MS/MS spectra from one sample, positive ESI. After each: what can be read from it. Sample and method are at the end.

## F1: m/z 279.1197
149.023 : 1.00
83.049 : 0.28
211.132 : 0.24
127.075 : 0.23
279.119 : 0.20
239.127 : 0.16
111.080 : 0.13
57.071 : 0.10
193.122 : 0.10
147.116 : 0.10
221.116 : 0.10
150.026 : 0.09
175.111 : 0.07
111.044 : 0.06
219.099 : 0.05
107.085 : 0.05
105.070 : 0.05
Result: Low-mass fragments fit 111.080 C7H11O+, 111.044 C6H7O2+, 83.049 C5H7O+, 57.071 C4H9+. No formula scored well. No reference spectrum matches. Retention time: 756 s.

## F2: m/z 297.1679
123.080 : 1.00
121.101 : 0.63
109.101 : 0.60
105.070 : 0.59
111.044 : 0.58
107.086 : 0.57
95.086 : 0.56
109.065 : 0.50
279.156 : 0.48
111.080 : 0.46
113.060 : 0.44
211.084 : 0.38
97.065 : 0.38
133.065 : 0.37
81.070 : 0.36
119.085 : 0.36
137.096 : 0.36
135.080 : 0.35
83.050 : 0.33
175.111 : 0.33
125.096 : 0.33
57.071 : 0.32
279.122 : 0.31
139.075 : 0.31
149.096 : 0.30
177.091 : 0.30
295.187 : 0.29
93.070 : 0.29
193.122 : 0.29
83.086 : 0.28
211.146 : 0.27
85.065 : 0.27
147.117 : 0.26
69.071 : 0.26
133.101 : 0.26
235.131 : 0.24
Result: Low-mass fragments fit 147.117 C11H15+, 133.101 C10H13+, 121.101 C9H13+, 119.085 C9H11+, 113.060 C6H9O2+, 111.080 C7H11O+, 111.044 C6H7O2+, 109.101 C8H13+, 109.065 C7H9O+, 107.086 C8H11+, 105.070 C8H9+, 97.065 C6H9O+, 95.086 C7H11+, 93.070 C7H9+, 85.065 C5H9O+, 83.086 C6H11+, 83.050 C5H7O+, 81.070 C6H9+, 69.071 C5H9+, 57.071 C4H9+. No formula scored well. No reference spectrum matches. Retention time: 757 s.

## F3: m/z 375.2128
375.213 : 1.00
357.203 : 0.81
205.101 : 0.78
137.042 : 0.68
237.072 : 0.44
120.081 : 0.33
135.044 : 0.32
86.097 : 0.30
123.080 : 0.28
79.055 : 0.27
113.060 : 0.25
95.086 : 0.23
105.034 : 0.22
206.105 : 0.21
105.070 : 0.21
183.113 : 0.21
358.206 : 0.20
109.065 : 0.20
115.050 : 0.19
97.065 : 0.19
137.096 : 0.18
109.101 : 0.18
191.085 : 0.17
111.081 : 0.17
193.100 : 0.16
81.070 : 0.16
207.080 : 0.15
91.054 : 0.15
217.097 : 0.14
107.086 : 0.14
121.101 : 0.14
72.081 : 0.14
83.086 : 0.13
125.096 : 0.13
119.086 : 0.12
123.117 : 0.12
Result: Low-mass fragments fit 137.096 C9H13O+, 125.096 C8H13O+, 123.117 C9H15+, 121.101 C9H13+, 120.081 C8H10N+, 119.086 C9H11+, 115.050 C4H7N2O2+, 111.081 C7H11O+, 109.101 C8H13+, 109.065 C7H9O+, 107.086 C8H11+, 105.070 C8H9+, 97.065 C6H9O+, 95.086 C7H11+, 91.054 C7H7+, 86.097 C5H12N+, 83.086 C6H11+, 81.070 C6H9+, 79.055 C6H7+, 72.081 C4H10N+. No formula scored well. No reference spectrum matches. Retention time: 759 s.

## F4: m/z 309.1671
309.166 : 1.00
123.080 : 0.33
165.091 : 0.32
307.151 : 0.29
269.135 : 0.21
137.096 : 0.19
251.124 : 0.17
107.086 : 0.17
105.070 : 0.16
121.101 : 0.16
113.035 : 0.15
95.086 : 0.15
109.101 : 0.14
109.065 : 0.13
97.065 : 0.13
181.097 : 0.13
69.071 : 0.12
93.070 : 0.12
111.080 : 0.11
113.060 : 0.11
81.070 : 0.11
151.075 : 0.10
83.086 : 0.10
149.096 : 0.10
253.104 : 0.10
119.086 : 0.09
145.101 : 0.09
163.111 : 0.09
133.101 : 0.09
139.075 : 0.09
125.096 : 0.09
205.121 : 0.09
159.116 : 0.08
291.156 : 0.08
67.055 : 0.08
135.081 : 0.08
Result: Low-mass fragments fit 145.101 C11H13+, 133.101 C10H13+, 125.096 C8H13O+, 121.101 C9H13+, 119.086 C9H11+, 113.060 C6H9O2+, 111.080 C7H11O+, 109.101 C8H13+, 109.065 C7H9O+, 107.086 C8H11+, 105.070 C8H9+, 97.065 C6H9O+, 95.086 C7H11+, 93.070 C7H9+, 83.086 C6H11+, 81.070 C6H9+, 69.071 C5H9+, 67.055 C5H7+. No formula scored well. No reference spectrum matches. Retention time: 759 s.

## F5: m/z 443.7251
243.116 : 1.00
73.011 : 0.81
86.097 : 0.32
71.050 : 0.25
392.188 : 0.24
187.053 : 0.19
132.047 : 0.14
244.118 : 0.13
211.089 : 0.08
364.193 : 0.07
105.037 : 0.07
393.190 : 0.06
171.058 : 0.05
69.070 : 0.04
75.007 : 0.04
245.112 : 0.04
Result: Low-mass fragments fit 86.097 C5H12N+, 71.050 C4H7O+. No formula scored well. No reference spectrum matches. Retention time: 760 s.

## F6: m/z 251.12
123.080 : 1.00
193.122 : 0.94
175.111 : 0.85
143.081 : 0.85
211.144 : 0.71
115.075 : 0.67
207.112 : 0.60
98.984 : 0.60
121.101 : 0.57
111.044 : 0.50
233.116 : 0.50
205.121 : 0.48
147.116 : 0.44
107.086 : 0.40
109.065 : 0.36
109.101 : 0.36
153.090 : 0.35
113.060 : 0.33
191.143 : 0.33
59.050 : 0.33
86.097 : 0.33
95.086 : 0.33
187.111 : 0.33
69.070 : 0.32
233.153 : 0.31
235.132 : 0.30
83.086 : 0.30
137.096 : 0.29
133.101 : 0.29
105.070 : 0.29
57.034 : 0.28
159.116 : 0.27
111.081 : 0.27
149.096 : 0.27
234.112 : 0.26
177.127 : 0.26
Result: Low-mass fragments fit 147.116 C11H15+, 133.101 C10H13+, 121.101 C9H13+, 111.081 C7H11O+, 109.101 C8H13+, 109.065 C7H9O+, 107.086 C8H11+, 105.070 C8H9+, 95.086 C7H11+, 86.097 C5H12N+, 83.086 C6H11+, 69.070 C5H9+, 59.050 C3H7O+, 57.034 C3H5O+. No formula scored well. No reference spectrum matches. Retention time: 761 s.

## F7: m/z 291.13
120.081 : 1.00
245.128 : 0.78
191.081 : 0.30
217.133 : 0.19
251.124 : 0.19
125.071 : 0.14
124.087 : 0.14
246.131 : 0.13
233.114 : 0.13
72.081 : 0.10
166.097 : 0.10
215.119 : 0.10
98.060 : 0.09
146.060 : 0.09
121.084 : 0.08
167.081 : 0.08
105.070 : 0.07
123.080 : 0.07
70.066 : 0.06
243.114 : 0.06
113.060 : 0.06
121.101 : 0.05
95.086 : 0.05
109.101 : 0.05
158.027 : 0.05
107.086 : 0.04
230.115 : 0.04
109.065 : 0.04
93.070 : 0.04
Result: Low-mass fragments fit 124.087 C6H10N3+, 121.101 C9H13+, 120.081 C8H10N+, 113.060 C6H9O2+, 105.070 C8H9+, 98.060 C5H8NO+, 95.086 C7H11+, 72.081 C4H10N+, 70.066 C4H8N+. No formula scored well. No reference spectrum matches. Retention time: 762 s.

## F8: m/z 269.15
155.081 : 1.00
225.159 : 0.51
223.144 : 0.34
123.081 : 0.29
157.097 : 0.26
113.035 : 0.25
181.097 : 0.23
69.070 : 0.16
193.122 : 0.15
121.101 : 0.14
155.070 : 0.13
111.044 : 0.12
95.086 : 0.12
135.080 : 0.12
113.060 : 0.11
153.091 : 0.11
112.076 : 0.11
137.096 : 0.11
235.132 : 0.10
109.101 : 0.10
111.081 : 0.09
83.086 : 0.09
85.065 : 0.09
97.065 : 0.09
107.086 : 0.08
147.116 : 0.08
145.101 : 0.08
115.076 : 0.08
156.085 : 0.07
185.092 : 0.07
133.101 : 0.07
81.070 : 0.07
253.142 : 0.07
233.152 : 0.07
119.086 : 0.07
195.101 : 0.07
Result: Low-mass fragments fit 147.116 C11H15+, 133.101 C10H13+, 123.081 C8H11O+, 121.101 C9H13+, 119.086 C9H11+, 115.076 C6H11O2+, 113.060 C6H9O2+, 113.035 C4H5N2O2+, 112.076 C6H10NO+, 111.081 C7H11O+, 111.044 C6H7O2+, 109.101 C8H13+, 107.086 C8H11+, 97.065 C6H9O+, 95.086 C7H11+, 85.065 C5H9O+, 83.086 C6H11+, 81.070 C6H9+, 69.070 C5H9+. No formula scored well. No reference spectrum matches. Retention time: 763 s.

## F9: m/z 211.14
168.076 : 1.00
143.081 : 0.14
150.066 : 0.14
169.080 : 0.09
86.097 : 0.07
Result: No formula scored well. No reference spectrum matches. Retention time: 763 s.

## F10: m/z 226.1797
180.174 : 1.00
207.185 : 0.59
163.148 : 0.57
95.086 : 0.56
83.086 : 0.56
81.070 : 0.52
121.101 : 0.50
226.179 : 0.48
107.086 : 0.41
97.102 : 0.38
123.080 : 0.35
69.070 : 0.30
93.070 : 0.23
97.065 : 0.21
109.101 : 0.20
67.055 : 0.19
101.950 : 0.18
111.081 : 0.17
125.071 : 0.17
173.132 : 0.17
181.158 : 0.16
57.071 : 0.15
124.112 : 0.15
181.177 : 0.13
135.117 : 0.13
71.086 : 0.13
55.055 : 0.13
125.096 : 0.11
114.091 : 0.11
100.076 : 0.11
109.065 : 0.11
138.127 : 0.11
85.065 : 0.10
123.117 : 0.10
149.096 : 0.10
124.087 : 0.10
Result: Low-mass fragments fit 138.127 C9H16N+, 135.117 C10H15+, 125.096 C8H13O+, 124.112 C8H14N+, 123.117 C9H15+, 121.101 C9H13+, 114.091 C6H12NO+, 111.081 C7H11O+, 109.101 C8H13+, 109.065 C7H9O+, 107.086 C8H11+, 100.076 C5H10NO+, 97.102 C7H13+, 97.065 C6H9O+, 95.086 C7H11+, 93.070 C7H9+, 85.065 C5H9O+, 83.086 C6H11+, 81.070 C6H9+, 71.086 C5H11+, 69.070 C5H9+, 67.055 C5H7+, 57.071 C4H9+, 55.055 C4H7+. No formula scored well. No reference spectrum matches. Retention time: 764 s.

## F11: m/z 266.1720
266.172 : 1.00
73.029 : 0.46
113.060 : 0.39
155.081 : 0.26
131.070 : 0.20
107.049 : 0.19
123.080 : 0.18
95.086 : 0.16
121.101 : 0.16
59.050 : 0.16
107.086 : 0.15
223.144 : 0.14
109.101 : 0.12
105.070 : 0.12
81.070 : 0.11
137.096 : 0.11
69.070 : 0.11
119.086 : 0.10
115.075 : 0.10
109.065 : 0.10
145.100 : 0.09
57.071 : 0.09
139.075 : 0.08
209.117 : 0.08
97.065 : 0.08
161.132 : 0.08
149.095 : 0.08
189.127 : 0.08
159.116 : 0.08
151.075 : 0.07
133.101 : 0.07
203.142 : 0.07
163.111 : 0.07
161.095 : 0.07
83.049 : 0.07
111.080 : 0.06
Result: Low-mass fragments fit 113.060 C6H9O2+, 111.080 C7H11O+, 109.101 C8H13+, 97.065 C6H9O+, 95.086 C7H11+, 83.049 C5H7O+, 81.070 C6H9+, 73.029 C3H5O2+, 69.070 C5H9+, 59.050 C3H7O+, 57.071 C4H9+. No formula scored well. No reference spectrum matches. Retention time: 764 s.

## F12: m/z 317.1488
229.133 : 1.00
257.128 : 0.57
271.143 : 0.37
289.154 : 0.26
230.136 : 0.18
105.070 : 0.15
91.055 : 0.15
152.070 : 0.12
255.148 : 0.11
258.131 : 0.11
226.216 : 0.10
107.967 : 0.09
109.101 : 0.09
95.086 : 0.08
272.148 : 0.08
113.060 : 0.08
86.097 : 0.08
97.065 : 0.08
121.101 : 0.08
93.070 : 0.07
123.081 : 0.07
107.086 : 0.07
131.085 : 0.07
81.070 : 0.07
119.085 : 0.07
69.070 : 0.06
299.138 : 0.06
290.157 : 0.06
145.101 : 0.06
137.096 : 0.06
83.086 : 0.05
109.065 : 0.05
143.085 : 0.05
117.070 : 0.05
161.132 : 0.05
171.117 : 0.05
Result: Low-mass fragments fit 145.101 C11H13+, 143.085 C11H11+, 131.085 C10H11+, 123.081 C8H11O+, 121.101 C9H13+, 119.085 C9H11+, 117.070 C9H9+, 113.060 C6H9O2+, 109.101 C8H13+, 109.065 C7H9O+, 107.086 C8H11+, 105.070 C8H9+, 97.065 C6H9O+, 95.086 C7H11+, 93.070 C7H9+, 91.055 C7H7+, 86.097 C5H12N+, 83.086 C6H11+, 81.070 C6H9+, 69.070 C5H9+. No formula scored well. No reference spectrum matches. Retention time: 764 s.

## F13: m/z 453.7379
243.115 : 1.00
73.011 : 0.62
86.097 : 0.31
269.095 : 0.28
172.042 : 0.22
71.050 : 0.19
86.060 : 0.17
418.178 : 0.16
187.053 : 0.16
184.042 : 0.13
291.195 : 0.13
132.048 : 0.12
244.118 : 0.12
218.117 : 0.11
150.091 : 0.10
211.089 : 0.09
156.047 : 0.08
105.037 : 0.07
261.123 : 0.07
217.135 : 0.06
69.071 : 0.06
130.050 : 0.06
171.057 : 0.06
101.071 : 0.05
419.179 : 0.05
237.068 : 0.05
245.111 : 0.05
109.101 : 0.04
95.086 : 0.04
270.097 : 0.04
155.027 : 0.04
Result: Low-mass fragments fit 130.050 C5H8NO3+, 101.071 C4H9N2O+, 86.097 C5H12N+, 86.060 C4H8NO+, 71.050 C4H7O+, 69.071 C5H9+. No formula scored well. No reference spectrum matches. Retention time: 765 s.

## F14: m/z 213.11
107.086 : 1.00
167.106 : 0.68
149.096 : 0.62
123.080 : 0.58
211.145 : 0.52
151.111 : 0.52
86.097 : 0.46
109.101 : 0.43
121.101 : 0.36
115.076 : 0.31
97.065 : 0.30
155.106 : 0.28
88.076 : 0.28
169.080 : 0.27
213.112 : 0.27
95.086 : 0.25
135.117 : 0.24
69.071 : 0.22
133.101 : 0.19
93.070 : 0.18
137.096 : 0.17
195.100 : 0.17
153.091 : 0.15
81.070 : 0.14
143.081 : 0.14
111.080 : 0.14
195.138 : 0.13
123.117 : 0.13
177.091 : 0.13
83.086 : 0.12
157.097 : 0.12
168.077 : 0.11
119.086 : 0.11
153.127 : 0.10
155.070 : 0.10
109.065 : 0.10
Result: Low-mass fragments fit 168.077 C7H10N3O2+, 143.081 C6H11N2O2+, 135.117 C10H15+, 115.076 C6H11O2+, 88.076 C4H10NO+, 83.086 C6H11+, 69.071 C5H9+. No formula scored well. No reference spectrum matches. Retention time: 765 s.

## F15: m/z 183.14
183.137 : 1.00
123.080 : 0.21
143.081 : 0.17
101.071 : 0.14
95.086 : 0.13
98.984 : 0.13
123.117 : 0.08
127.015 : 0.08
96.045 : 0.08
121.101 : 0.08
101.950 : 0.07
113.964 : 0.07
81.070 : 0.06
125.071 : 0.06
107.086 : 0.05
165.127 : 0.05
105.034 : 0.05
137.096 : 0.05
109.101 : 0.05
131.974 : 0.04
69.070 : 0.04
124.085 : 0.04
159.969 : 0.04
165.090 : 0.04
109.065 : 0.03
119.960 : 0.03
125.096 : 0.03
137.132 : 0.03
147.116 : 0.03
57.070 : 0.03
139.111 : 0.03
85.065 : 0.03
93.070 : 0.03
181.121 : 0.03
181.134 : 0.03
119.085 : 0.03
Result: Low-mass fragments fit 109.101 C8H13+, 109.065 C7H9O+, 107.086 C8H11+, 95.086 C7H11+, 93.070 C7H9+, 85.065 C5H9O+, 81.070 C6H9+, 69.070 C5H9+, 57.070 C4H9+. No formula scored well. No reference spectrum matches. Retention time: 765 s.

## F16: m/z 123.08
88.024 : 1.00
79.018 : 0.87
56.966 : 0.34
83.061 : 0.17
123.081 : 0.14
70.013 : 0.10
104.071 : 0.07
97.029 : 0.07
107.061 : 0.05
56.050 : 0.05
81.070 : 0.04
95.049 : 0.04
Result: Low-mass fragments fit 107.061 C6H7N2+, 83.061 C4H7N2+, 79.018 C5H3O+. No formula scored well. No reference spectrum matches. Retention time: 766 s.

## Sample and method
Organism or sample type: Nostoc punctiforme
Acquired on: Q Exactive
Preparation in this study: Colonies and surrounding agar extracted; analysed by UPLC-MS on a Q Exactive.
Run details: strain: ATCC 29133 (PCC 73102); medium: BG110 agar (no nitrogen); extract: colony and surrounding agar; genotype: wild type
Dataset: Nostoc punctiforme ATCC 29133
Repository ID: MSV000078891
